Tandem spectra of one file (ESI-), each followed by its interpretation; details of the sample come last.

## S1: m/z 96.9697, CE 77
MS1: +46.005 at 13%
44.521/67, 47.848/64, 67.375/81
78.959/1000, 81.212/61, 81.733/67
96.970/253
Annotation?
Ion formula probably CH2ClO3-. A better scan would help confirm this. Retention time: 15.9 min.
Peak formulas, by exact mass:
96.970 precursor
78.959 CClO2- (H2O lost)

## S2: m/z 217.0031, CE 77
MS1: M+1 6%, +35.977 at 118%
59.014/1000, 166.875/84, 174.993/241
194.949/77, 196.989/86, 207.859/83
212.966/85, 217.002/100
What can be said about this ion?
Tentative formulas, best first: C4H11O6P2-, score 0.28; C5H5N4O4S-, score 0.09. Mass differences fit C2H2O to 174.993. Retention time: 16.0 min.

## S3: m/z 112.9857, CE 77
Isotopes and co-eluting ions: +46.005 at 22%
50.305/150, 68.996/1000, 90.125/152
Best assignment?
Tentatively Trifluoroacetic acid, O=C(O)C(F)(F)F (C2HF3O2, [M-H]-). Likely class: Carboxylic acids and derivatives. A better scan would help confirm this. Retention time: 16.0 min.
Peak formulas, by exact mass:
68.996 CF3- (CO2 lost)
Ranked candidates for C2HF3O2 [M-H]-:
Trifluoroacetic acid, O=C(O)C(F)(F)F: 54%
2,2-difluoro-2-hydroxyacetyl fluoride, O=C(F)C(O)(F)F: 8%
3,3,4-trifluorodioxetane, FC1OOC1(F)F: 4%
other: 34%

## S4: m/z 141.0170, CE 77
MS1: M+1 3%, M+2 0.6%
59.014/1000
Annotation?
Ion formula probably C4H6NaO4-. Another ion of the same compound would help confirm this. Retention time: 16.0 min.
Peak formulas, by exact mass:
59.014 C2H3O2- (C2H3NaO2 lost)

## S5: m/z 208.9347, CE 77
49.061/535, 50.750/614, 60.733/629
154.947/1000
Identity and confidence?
Ion formula probably C5H3Cl2N2OS-. A better scan would help confirm this. Much of the strong signal is not assigned to this ion. Retention time: 16.0 min.

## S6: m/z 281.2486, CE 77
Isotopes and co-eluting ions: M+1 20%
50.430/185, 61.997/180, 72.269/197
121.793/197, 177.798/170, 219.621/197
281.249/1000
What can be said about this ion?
The ion is C18H33O2-. A better scan would help confirm this. Much of the strong signal is not assigned to this ion. Retention time: 16.0 min.

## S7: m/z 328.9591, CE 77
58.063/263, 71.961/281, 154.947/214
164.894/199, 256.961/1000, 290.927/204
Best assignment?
Likely inorganic or metal-containing ion. Retention time: 16.0 min.

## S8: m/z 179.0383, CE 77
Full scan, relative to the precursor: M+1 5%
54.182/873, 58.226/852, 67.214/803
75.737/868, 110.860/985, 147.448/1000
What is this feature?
Ion formula probably C6H11O4S-. A better scan would help confirm this. Much of the strong signal is not assigned to this ion. Retention time: 16.0 min.

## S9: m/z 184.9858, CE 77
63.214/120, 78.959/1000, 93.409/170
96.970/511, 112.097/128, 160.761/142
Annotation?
Ion C3H6O7P-, likely [M-H]- of C3H7O7P; structure open. Retention time: 16.0 min.
Peak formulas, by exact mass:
96.970 H2O4P- (C3H4O3 lost)
78.959 O3P-
Ranked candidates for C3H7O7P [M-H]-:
3-phosphoglyceric acid, O=C(O)C(O)COP(=O)(O)O: 48%
2-phosphoglyceric acid, O=C(O)C(CO)OP(=O)(O)O: 25%
(3-hydroperoxy-2-oxopropyl) dihydrogen phosphate, O=C(COO)COP(=O)(O)O: 4%
other: 23%

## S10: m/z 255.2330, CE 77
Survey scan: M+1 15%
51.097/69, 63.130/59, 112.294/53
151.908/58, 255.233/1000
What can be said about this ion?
Ion formula probably C16H31O2-. A better scan would help confirm this. Retention time: 16.0 min.

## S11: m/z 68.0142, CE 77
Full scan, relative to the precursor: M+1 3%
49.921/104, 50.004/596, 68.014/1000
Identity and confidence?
Ion C3H2NO-, likely [M-H]- of C3H3NO; structure open. A better scan would help confirm this. Retention time: 16.0 min.
Peak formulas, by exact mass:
68.014 precursor
50.004 C3N- (H2O lost)

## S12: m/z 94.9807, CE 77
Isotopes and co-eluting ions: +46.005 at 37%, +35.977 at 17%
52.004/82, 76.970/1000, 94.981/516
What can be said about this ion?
The ion is CH3O3S-. A better scan would help confirm this. Retention time: 16.0 min.
Peak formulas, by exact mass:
94.981 precursor
76.970 CHO2S- (H2O lost)
Ranked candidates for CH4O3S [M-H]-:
Methanesulfonic acid, CS(=O)(=O)O: 22%
C=S(=O)(O)O: 6%
hydroxymethanesulfinic acid, O=S(O)CO: 3%
other: 69%

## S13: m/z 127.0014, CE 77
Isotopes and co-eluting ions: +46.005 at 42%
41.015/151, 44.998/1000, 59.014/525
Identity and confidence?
Likely salt cluster ion: C3H4O4Na-. A better scan would help confirm this. Retention time: 16.0 min.

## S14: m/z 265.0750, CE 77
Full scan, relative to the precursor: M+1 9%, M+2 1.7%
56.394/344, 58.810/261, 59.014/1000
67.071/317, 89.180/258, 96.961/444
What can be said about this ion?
Ion formula probably C10H17O6S-. Retention time: 16.0 min.
Peak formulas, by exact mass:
96.961 HO4S-
59.014 C2H3O2-

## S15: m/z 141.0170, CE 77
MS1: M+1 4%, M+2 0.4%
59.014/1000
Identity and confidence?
Ion formula probably C4H6NaO4-. Another ion of the same compound would help confirm this. Retention time: 16.0 min.
Peak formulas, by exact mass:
59.014 C2H3O2- (C2H3NaO2 lost)

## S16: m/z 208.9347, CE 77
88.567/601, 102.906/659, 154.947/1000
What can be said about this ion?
Ion formula probably C5H3Cl2N2OS-. A better scan would help confirm this. Much of the strong signal is not assigned to this ion. Retention time: 16.0 min.

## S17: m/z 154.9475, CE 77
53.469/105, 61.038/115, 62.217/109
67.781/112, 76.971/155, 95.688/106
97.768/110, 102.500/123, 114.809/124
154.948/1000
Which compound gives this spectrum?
Ion formula probably C2H3O4S2-. A better scan would help confirm this. The spectrum may be mixed. Retention time: 16.0 min.

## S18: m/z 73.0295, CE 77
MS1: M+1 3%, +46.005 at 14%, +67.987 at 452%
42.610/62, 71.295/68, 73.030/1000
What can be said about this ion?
The ion is C3H5O2-. A better scan would help confirm this. Retention time: 16.0 min.

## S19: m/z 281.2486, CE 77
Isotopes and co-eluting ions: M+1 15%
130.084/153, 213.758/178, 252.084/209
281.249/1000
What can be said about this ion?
The ion is C18H33O2-. Retention time: 16.0 min.

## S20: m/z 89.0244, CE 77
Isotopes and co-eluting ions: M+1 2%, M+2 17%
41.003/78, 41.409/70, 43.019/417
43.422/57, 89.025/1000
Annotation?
The ion is C3H5O3-. Retention time: 16.0 min.
Peak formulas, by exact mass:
89.025 precursor
43.019 C2H3O- (CH2O2 lost)
41.003 C2HO- (CH4O2 lost)

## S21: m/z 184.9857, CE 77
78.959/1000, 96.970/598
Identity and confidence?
Tentatively 3-phosphoglyceric acid, O=C(O)C(O)COP(=O)(O)O (C3H7O7P, [M-H]-). Retention time: 16.0 min.
Peak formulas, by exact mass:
96.970 H2O4P- (C3H4O3 lost)
78.959 O3P-
Ranked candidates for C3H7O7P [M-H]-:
3-phosphoglyceric acid, O=C(O)C(O)COP(=O)(O)O: 59%
2-phosphoglyceric acid, O=C(O)C(CO)OP(=O)(O)O: 22%
phosphono 2,3-dihydroxypropanoate, O=C(OP(=O)(O)O)C(O)CO: 3%
other: 16%

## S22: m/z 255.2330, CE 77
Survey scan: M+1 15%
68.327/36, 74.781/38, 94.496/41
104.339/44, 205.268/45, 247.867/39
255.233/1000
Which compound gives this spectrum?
Ion formula probably C16H31O2-. A better scan would help confirm this. Retention time: 16.0 min.

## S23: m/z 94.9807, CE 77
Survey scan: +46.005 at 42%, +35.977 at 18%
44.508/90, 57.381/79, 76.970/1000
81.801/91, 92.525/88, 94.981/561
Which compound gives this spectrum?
The ion is CH3O3S-. A better scan would help confirm this. Retention time: 16.0 min.
Peak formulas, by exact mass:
94.981 precursor
76.970 CHO2S- (H2O lost)
Ranked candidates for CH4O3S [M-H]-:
Methanesulfonic acid, CS(=O)(=O)O: 26%
C=S(=O)(O)O: 5%
hydroxymethanesulfinic acid, O=S(O)CO: 3%
other: 66%

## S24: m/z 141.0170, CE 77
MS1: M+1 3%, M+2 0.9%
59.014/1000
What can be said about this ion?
Ion formula probably C4H6NaO4-. Another ion of the same compound would help confirm this. Retention time: 16.1 min.
Peak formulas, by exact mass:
59.014 C2H3O2- (C2H3NaO2 lost)

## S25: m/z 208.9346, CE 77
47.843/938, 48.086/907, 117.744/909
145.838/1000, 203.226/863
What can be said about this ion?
Ion formula probably C5H3Cl2N2OS-. A better scan would help confirm this. Much of the strong signal is not assigned to this ion. Retention time: 16.1 min.

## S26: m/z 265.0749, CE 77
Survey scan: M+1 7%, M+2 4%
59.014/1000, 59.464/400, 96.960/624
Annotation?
The ion is C10H17O6S-. A better scan would help confirm this. Retention time: 16.1 min.
Peak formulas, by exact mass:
96.960 HO4S-
59.014 C2H3O2-

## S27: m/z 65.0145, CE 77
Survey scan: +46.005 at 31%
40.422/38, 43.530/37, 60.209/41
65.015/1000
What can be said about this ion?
The ion is C3HN2-. A better scan would help confirm this. Retention time: 16.1 min.

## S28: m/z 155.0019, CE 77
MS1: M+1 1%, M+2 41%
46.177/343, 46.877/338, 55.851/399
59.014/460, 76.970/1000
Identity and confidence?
Ion formula probably C3H7O5S-. Retention time: 16.1 min.
Peak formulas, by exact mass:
76.970 CHO2S- (C2H6O3 lost)
59.014 C2H3O2- (CH4O3S lost)
Ranked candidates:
LLQ, O=S(=O)(O)CC(O)CO as [M-H]-: 6%
methyl hydroxymethanesulfinate, COS(=O)CO as [M+HCOO]-: 4%
1,2,3-trihydroxypropane-1-sulfinic acid, O=S(O)C(O)C(O)CO as [M-H]-: 4%
other: 86%

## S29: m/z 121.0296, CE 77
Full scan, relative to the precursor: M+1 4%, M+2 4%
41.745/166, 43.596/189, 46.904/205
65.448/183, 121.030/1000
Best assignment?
The ion is C7H5O2-. A better scan would help confirm this. Retention time: 16.1 min.

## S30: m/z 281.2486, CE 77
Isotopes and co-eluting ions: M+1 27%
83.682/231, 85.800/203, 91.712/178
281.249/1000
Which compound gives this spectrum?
The ion is C18H33O2-. A better scan would help confirm this. Retention time: 16.1 min.

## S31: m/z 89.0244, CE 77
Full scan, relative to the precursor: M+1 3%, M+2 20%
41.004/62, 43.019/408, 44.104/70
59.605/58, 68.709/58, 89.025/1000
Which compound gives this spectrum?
The ion is C3H5O3-. Retention time: 16.1 min.
Peak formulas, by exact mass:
89.025 precursor
43.019 C2H3O- (CH2O2 lost)
41.004 C2HO- (CH4O2 lost)

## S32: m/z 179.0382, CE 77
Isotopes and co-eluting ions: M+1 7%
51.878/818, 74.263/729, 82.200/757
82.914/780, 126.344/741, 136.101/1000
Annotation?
Ion formula probably C6H11O4S-. A better scan would help confirm this. Much of the strong signal is not assigned to this ion. Retention time: 16.1 min.

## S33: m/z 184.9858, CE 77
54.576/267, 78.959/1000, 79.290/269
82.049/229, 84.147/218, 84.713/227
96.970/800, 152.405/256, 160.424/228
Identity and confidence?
Tentatively 3-phosphoglyceric acid, O=C(O)C(O)COP(=O)(O)O or a related isomer (C3H7O7P, [M-H]-). Retention time: 16.1 min.
Peak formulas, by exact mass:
96.970 H2O4P- (C3H4O3 lost)
78.959 O3P-
Ranked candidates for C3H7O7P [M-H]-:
3-phosphoglyceric acid, O=C(O)C(O)COP(=O)(O)O: 41%
2-phosphoglyceric acid, O=C(O)C(CO)OP(=O)(O)O: 26%
(3-hydroperoxy-2-oxopropyl) dihydrogen phosphate, O=C(COO)COP(=O)(O)O: 6%
other: 27%

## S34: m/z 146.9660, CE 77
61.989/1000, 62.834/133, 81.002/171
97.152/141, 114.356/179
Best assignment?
Likely inorganic or metal-containing ion. A better scan would help confirm this. Retention time: 16.1 min.

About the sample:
Sample origin: Escherichia coli
MS platform: Thermo Orbitrap Exploris 240
Time: 4 h
Strain: clinical isolate
Treatment: untreated growth control
Material: bacterial cell pellet
Title: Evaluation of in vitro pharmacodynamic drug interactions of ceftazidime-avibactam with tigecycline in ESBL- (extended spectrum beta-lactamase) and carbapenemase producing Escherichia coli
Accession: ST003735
